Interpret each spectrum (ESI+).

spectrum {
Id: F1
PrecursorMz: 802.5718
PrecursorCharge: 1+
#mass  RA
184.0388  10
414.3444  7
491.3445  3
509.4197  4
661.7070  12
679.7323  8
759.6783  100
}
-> Tentative composition C45H82NNaO7P+. A better scan would help confirm this. Much of the strong signal is not assigned to this ion. Retention time: 3639 s.

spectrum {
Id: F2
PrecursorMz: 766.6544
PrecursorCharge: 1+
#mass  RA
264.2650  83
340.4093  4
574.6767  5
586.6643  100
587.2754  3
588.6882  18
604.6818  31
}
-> Composition C46H88NO7+; not identified further. A better scan would help confirm this. Much of the strong signal is not assigned to this ion. Retention time: 3657 s.

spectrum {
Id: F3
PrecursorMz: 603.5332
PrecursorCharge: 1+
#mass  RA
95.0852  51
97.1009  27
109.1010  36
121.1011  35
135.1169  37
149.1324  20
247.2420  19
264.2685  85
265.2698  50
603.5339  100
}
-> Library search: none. No formula scored well. Low-mass fragments fit 149.1324 C11H17+, 135.1169 C10H15+, 121.1011 C9H13+, 109.1010 C8H13+, 97.1009 C7H13+, 95.0852 C7H11+. Retention time: 3675 s.

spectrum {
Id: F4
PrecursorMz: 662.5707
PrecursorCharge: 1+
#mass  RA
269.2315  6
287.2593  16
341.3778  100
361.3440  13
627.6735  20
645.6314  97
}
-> Composition C41H76NO5+; not identified further. A better scan would help confirm this. Retention time: 3682 s.

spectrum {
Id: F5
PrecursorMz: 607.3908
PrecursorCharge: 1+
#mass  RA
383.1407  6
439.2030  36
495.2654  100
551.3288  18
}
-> Likely formula C38H55O4P ([M+H]+, ion C38H56O4P+). Class: Organic phosphoric acids and derivatives. (p = 0.88). Retention time: 3504 s.
Annotated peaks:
- m/z 551.3288 C34H48O4P+ (loss of C4H8)
- m/z 495.2654 C30H40O4P+ (loss of C8H16)
- m/z 439.2030 C26H32O4P+ (loss of C12H24)
- m/z 383.1407 C22H24O4P+
Structure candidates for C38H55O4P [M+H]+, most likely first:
- CC(C)(C)c1ccc(OP(=O)(Oc2ccc(C(C)(C)C)cc2C(C)(C)C)Oc2ccc(C(C)(C)C)cc2C(C)(C)C)cc1 (in silico) 0.16
- (2-tert-butylphenyl) bis(2,4-ditert-butylphenyl) phosphate, CC(C)(C)c1ccc(OP(=O)(Oc2ccccc2C(C)(C)C)Oc2ccc(C(C)(C)C)cc2C(C)(C)C)c(C(C)(C)C)c1 0.04
- not listed 0.80

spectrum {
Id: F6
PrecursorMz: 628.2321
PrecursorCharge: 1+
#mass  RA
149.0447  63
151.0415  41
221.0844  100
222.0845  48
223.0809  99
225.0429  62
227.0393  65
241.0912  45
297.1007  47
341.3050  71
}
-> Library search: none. No formula scored well. Retention time: 3687 s.

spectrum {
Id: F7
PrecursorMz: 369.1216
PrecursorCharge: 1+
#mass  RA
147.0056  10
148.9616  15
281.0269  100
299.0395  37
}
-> Likely siloxane background ion. A better scan would help confirm this. (p = 0.93). Retention time: 3516 s.

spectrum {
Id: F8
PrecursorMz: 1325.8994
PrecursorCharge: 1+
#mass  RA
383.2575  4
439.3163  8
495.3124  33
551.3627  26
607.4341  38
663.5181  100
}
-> Composition C84H127O8P2+; not identified further. Another ion of the same compound would help confirm this. Much of the strong signal is not assigned to this ion. Retention time: 3509 s.

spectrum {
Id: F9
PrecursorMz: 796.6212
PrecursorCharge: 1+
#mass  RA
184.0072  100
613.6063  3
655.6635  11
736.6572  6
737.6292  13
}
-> Tentative composition C46H87NO7P+. (p = 0.64). Retention time: 3640 s.
Annotated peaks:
- m/z 655.6635 C45H85NO+•

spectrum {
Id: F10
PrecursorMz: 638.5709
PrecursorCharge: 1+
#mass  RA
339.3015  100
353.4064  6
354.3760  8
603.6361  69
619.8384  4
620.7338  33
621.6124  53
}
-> Likely inorganic or metal-containing ion. (p = 0.80). Retention time: 3673 s.

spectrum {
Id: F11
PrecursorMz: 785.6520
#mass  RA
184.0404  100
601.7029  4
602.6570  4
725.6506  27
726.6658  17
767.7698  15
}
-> Tentative composition C45H90N2O6P+. A better scan would help confirm this. Retention time: 3632 s.

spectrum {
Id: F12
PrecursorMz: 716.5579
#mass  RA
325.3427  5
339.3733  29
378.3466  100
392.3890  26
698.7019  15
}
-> Composition C40H79NO7P+; not identified further. A better scan would help confirm this. Retention time: 3572 s.

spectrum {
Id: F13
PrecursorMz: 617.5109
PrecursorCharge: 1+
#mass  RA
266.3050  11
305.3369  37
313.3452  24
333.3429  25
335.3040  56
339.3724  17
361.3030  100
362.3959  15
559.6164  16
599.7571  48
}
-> Tentative composition C37H70NaO5+. Another ion of the same compound would help confirm this. Retention time: 3663 s.

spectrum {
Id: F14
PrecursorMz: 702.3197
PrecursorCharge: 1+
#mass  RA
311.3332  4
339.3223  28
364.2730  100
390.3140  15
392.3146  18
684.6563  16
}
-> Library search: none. No formula scored well. Retention time: 3533 s.

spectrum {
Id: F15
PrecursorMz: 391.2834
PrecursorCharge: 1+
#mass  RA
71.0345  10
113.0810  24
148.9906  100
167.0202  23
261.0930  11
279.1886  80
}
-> Tentative composition C24H39O4+. A better scan would help confirm this. Much of the strong signal is not assigned to this ion. Retention time: 3679 s.

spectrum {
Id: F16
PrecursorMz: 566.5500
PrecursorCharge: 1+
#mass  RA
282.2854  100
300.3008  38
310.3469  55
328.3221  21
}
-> Tentative composition C36H72NO3+. Retention time: 3685 s.

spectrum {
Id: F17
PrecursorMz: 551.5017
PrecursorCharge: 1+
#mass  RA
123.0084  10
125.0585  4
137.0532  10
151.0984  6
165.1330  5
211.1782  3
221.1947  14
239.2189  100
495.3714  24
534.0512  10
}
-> Composition C35H67O4+; not identified further. A better scan would help confirm this. Much of the strong signal is not assigned to this ion. Retention time: 3638 s.

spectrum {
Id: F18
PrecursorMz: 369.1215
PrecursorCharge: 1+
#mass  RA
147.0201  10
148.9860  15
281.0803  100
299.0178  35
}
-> Likely siloxane background ion. A better scan would help confirm this. (p = 0.93). Retention time: 3694 s.

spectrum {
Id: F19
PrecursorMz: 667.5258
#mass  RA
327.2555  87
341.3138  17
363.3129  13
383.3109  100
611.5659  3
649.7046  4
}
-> Tentative composition C41H72NaO5+. Another ion of the same compound would help confirm this. Retention time: 3688 s.

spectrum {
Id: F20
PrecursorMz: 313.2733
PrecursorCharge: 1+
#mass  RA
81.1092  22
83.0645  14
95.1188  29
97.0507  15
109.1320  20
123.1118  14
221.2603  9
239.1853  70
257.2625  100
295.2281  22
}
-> Composition C19H37O3+; not identified further. A better scan would help confirm this. Much of the strong signal is not assigned to this ion. Retention time: 3643 s.

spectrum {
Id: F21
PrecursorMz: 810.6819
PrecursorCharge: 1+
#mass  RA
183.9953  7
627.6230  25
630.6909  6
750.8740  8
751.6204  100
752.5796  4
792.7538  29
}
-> Tentative composition C48H92NO8+. A better scan would help confirm this. Much of the strong signal is not assigned to this ion. Retention time: 3662 s.

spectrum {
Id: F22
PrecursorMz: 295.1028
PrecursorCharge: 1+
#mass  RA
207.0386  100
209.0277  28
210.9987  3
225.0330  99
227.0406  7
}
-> Likely siloxane background ion. A better scan would help confirm this. (p = 0.93). Retention time: 3697 s.

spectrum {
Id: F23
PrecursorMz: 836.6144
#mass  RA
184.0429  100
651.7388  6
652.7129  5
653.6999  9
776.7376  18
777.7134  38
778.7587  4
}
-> Tentative composition C48H87NO8P+. (p = 0.65). Retention time: 3582 s.

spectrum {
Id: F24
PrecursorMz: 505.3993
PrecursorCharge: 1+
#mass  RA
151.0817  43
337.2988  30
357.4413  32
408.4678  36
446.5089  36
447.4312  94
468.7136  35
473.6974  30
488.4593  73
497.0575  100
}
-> Tentative composition C30H53N2O4+. A better scan would help confirm this. Much of the strong signal is not assigned to this ion. Retention time: 3575 s.

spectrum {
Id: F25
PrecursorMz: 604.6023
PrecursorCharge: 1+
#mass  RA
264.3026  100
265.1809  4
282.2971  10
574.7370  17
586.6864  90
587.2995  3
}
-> Composition C40H78NO2+; not identified further. A better scan would help confirm this. Much of the strong signal is not assigned to this ion. Retention time: 3660 s.

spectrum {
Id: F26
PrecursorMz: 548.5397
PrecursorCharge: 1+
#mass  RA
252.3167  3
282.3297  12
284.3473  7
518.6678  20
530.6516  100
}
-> Likely inorganic or metal-containing ion. (p = 0.80). Retention time: 3506 s.

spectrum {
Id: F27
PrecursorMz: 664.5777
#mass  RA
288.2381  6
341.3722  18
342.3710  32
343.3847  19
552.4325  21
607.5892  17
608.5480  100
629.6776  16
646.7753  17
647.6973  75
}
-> Tentative composition C41H76NO5+. The selected precursor is its M+2 isotope peak. Retention time: 3689 s.

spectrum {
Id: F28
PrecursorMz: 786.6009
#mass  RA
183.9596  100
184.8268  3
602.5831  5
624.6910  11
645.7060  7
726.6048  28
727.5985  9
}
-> Tentative composition C44H85NO8P+. Much of the strong signal is not assigned to this ion. Retention time: 3696 s.

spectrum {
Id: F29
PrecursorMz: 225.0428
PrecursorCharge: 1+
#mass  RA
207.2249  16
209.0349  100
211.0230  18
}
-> Likely siloxane background ion. A better scan would help confirm this. (p = 0.93). Retention time: 3692 s.

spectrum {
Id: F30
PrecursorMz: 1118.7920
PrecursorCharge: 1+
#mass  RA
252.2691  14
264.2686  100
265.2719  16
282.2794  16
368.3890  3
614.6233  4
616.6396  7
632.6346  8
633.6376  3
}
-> Tentatively CCCCCCCCCCCCCC=CC(O)C(COC1OC(CO)C(OC2OC(CO)C(OC3OC(CO)C(O)C(O)C3O)C(O)C2O)C(O)C1O)NC(=O)CCCCCCCCCCCCCCCCCCCCCCC or a related isomer (C60H113NO18, [M+H-H2O]+). (p = 0.53). Retention time: 3676 s.
Annotated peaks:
- m/z 632.6346 C42H82NO2+
- m/z 616.6396 C42H82NO+
- m/z 282.2794 C18H36NO+
- m/z 264.2686 C18H34N+
- m/z 252.2691 C17H34N+
Structure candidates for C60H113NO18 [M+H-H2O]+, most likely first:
- CCCCCCCCCCCCCC=CC(O)C(COC1OC(CO)C(OC2OC(CO)C(OC3OC(CO)C(O)C(O)C3O)C(O)C2O)C(O)C1O)NC(=O)CCCCCCCCCCCCCCCCCCCCCCC 0.25
- CCCCCCCCCCCCCC=CC(O)C(COC1OC(CO)C(O)C(OC2OC(CO)C(O)C(O)C2O)C1OC1OC(CO)C(O)C(O)C1O)NC(=O)CCCCCCCCCCCCCCCCCCCCCCC 0.07
- CCCCCCCCCCCCCC=CC(O)C(COC1OC(COC2OC(CO)C(OC3OC(CO)C(O)C(O)C3O)C(O)C2O)C(O)C(O)C1O)NC(=O)CCCCCCCCCCCCCCCCCCCCCCC 0.06
- iGb3Cer d18:1/24:0, CCCCCCCCCCCCCC=CC(O)C(COC1OC(CO)C(OC2OC(CO)C(O)C(OC3OC(CO)C(O)C(O)C3O)C2O)C(O)C1O)NC(=O)CCCCCCCCCCCCCCCCCCCCCCC 0.06
- not listed 0.56

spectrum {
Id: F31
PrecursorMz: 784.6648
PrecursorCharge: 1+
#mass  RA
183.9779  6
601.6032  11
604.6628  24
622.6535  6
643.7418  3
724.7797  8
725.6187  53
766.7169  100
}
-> Composition C46H90NO8+; not identified further. A better scan would help confirm this. Much of the strong signal is not assigned to this ion. Retention time: 3654 s.

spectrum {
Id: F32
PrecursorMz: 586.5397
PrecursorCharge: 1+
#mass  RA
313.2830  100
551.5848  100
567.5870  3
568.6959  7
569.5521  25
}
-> Tentative composition C35H72NO5+. A better scan would help confirm this. Much of the strong signal is not assigned to this ion. Retention time: 3636 s.

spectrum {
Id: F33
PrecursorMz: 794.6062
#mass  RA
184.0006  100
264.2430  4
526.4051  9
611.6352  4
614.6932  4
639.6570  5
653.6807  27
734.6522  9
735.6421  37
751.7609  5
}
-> Likely formula C46H84NO7P ([M+H]+, ion C46H85NO7P+). Class: Glycerophospholipids. A better scan would help confirm this. (p = 0.75). Retention time: 3618 s.
Annotated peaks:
- m/z 184.0006 C3H7NO6P+

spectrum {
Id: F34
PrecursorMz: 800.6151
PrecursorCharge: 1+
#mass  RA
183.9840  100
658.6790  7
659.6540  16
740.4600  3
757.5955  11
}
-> Tentative composition C45H87NO8P+. A better scan would help confirm this. Much of the strong signal is not assigned to this ion. Retention time: 3620 s.

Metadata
Organism: Homo sapiens
MS platform: LTQ Orbitrap Velos
Material: primary lung fibroblasts
Time: 12 h
Treatment: mock infection (no virus)
Method: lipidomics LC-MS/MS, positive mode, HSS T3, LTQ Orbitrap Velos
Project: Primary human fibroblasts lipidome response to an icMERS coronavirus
